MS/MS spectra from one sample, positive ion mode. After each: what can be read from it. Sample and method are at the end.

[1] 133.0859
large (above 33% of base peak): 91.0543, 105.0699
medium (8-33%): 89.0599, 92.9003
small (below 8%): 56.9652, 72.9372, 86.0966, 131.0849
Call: The ion is C6H13O3+. A better scan would help confirm this. Some main peaks are unassigned, so the spectrum may be mixed. Retention time: 191 s.

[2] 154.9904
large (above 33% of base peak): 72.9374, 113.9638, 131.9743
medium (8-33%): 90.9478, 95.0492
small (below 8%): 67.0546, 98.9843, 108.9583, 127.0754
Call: Likely inorganic or metal-containing ion. Retention time: 193 s.

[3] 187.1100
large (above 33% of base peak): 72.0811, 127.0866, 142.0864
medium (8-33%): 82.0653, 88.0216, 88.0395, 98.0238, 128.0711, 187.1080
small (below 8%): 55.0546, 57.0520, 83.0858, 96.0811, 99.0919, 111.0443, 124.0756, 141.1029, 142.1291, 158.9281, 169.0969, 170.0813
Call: Ion C8H15N2O3+, likely [M+H]+ of C8H14N2O3; structure open. Class: Carboxylic acids and derivatives. Retention time: 194 s.
Fragment ions: 72.0811 C4H10N+ | 82.0653 C5H8N+ | 83.0858 C6H11+ | 88.0395 C3H6NO2+ (C5H9NO lost) | 96.0811 C6H10N+ (C2H5NO3 lost) | 98.0238 C4H4NO2+ (C4H11NO lost) | 99.0919 C5H11N2+ (C3H4O3 lost) | 124.0756 C7H10NO+ (CH5NO2 lost) | 127.0866 C6H11N2O+ (C2H4O2 lost) | 128.0711 C6H10NO2+ (C2H5NO lost) | 142.0864 C7H12NO2+ (CH3NO lost) | 169.0969 C8H13N2O2+ (H2O lost) | 187.1080 C8H15N2O3+ precursor

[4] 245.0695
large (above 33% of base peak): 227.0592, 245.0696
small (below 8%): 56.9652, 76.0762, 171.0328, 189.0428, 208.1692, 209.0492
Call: Likely metal adduct ion. Retention time: 194 s.

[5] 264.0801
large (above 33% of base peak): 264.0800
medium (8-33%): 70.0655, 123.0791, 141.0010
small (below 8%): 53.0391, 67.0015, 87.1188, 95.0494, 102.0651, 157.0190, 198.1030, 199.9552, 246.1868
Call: Tentatively N-(4,6-dimethylpyrimidin-2-yl)benzenesulfonamide, Cc1cc(C)nc(NS(=O)(=O)c2ccccc2)n1 (C12H13N3O2S, [M+H]+). Class: Benzene and substituted derivatives. Retention time: 198 s.
Chance of each structure for C12H13N3O2S [M+H]+: N-(4,6-dimethylpyrimidin-2-yl)benzenesulfonamide, Cc1cc(C)nc(NS(=O)(=O)c2ccccc2)n1, p=64% | none of these, p=36%
Fragment ions: 53.0391 C4H5+ | 70.0655 C4H8N+ | 95.0494 C6H7O+ | 123.0791 C6H9N3+• | 141.0010 C6H5O2S+ | 157.0190 C6H7NO2S+• | 198.1030 C12H12N3+ (H2O2S lost) | 264.0800 C12H14N3O2S+ precursor

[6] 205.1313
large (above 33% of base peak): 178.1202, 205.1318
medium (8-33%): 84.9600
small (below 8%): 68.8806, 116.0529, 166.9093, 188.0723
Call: Tentative composition C10H18N2NaO+. Retention time: 200 s.
Fragment ions: 178.1202 C9H17NNaO+ (HCN lost) | 205.1318 C10H18N2NaO+ precursor

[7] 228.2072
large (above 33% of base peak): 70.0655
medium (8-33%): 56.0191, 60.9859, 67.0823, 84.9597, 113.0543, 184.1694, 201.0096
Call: Ion C12H26N3O+, likely [M+H]+ of C12H25N3O; structure open. A better scan would help confirm this. Retention time: 202 s.
Fragment ions: 70.0655 C4H8N+ | 184.1694 C11H22NO+ (CH4N2 lost)

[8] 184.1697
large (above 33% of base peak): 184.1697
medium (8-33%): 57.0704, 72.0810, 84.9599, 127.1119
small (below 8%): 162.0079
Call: The ion is C11H22NO+. Retention time: 203 s.
Fragment ions: 57.0704 C4H9+ | 72.0810 C4H10N+ | 127.1119 C8H15O+ (C3H7N lost) | 184.1697 C11H22NO+ precursor

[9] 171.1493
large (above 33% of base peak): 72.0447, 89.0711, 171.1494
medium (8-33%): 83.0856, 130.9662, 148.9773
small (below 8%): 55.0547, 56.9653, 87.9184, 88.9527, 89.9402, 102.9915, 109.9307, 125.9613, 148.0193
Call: Ion C9H19N2O+, likely [M+H]+ of C9H18N2O; structure open. Retention time: 207 s.
Chance of each structure for C9H18N2O [M+H]+: 3-Cyclohexyl-1,1-dimethylurea, CN(C)C(=O)NC1CCCCC1, p=14% | none of these, p=86%
Fragment ions: 72.0447 C3H6NO+ (C6H13N lost) | 83.0856 C6H11+ (C3H8N2O lost) | 89.0711 C3H9N2O+ (C6H10 lost) | 171.1494 C9H19N2O+ precursor

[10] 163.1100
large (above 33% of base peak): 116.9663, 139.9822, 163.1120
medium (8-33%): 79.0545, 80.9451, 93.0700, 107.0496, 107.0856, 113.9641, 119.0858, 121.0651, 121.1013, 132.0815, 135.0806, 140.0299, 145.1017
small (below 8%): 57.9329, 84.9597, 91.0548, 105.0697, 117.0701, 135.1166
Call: Ion C11H15O+, likely [M+H]+ of C11H14O; structure open. Retention time: 211 s.

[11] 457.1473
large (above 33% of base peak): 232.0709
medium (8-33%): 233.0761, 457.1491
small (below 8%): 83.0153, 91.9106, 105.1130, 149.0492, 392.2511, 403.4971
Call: Tentative composition C22H26NaO9+. Retention time: 212 s.
Fragment ions: 232.0709 C11H13NaO4+• | 457.1491 C22H26NaO9+ precursor

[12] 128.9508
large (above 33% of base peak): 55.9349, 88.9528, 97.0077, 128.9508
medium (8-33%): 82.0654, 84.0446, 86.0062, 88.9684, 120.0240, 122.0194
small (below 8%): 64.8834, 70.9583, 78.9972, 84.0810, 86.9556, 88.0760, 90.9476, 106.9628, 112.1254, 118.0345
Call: Likely inorganic or metal-containing ion. Retention time: 213 s.

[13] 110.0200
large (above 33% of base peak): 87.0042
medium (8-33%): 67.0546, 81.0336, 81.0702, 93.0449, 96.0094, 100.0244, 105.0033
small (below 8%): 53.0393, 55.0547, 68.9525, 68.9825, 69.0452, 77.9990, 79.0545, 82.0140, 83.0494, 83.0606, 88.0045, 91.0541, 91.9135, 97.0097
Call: Probably not a sample metabolite as such: magnesium adduct ion, MgC2H4N3O+. A better scan would help confirm this. Retention time: 216 s.

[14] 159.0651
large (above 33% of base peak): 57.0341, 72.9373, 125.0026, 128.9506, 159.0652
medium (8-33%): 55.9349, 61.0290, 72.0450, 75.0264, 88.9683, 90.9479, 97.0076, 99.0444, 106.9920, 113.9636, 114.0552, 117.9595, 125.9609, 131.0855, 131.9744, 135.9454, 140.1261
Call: Tentative composition C7H11O4+. A better scan would help confirm this. Retention time: 217 s.

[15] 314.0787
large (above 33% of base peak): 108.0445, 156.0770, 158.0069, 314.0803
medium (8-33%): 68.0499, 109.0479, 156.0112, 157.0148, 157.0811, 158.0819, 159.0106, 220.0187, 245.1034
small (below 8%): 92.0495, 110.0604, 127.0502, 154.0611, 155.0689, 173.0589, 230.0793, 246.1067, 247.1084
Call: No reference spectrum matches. Formula: undetermined. Small ions: 156.0770 C6H10N3O2+, 154.0611 C6H8N3O2+, 108.0445 C6H6NO+, 68.0499 C4H6N+. Retention time: 217 s.

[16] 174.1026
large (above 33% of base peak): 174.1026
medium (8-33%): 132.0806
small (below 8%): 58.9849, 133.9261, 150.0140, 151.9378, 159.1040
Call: Ion C10H12N3+, likely [M+H]+ of C10H11N3; structure open. Retention time: 219 s.

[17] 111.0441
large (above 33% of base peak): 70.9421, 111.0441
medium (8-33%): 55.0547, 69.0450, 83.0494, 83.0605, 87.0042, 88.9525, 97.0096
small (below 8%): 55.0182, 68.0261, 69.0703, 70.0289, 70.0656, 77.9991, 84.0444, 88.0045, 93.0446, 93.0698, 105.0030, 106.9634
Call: Ion C6H7O2+, likely [M+H]+ of C6H6O2; structure open. Retention time: 220 s.

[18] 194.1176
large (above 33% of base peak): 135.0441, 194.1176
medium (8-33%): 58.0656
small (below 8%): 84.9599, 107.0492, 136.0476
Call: Tentatively (4-carboxyphenyl)methyl-trimethylazanium, C[N+](C)(C)Cc1ccc(C(=O)O)cc1 (C11H16NO2, [M]+). Retention time: 221 s.
Chance of each structure for C11H16NO2 [M]+: (4-carboxyphenyl)methyl-trimethylazanium, C[N+](C)(C)Cc1ccc(C(=O)O)cc1, p=58% | (3-carboxyphenyl)methyl-trimethylazanium, C[N+](C)(C)Cc1cccc(C(=O)O)c1, p=6% | none of these, p=36%
Fragment ions: 58.0656 C3H8N+ | 107.0492 C7H7O+ (C4H9NO lost) | 135.0441 C8H7O2+ (C3H9N lost) | 194.1176 C11H16NO2+ precursor

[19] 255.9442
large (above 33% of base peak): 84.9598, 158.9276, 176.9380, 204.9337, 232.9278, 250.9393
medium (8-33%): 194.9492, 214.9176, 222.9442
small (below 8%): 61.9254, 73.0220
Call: Likely inorganic or metal-containing ion. Retention time: 223 s.

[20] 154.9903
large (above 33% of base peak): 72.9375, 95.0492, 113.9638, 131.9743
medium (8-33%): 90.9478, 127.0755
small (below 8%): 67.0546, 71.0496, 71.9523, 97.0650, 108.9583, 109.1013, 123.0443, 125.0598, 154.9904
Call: Likely inorganic or metal-containing ion. Retention time: 223 s.

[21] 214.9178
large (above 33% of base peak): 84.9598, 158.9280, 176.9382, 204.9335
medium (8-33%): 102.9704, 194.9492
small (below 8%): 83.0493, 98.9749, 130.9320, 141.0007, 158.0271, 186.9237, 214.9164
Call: Likely inorganic or metal-containing ion. Retention time: 224 s.

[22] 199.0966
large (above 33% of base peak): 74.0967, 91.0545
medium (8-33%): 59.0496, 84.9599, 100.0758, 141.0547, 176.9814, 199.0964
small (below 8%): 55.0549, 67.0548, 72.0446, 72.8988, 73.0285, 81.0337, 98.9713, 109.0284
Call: Ion C10H15O4+, likely [M+H]+ of C10H14O4; structure open. Retention time: 228 s.

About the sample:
Source: Homo sapiens
MS platform: Q Exactive
Sample metadata: material: saliva; time: 10:00 h; extract: 80% methanol
Title: SEED - Saliva Dataset
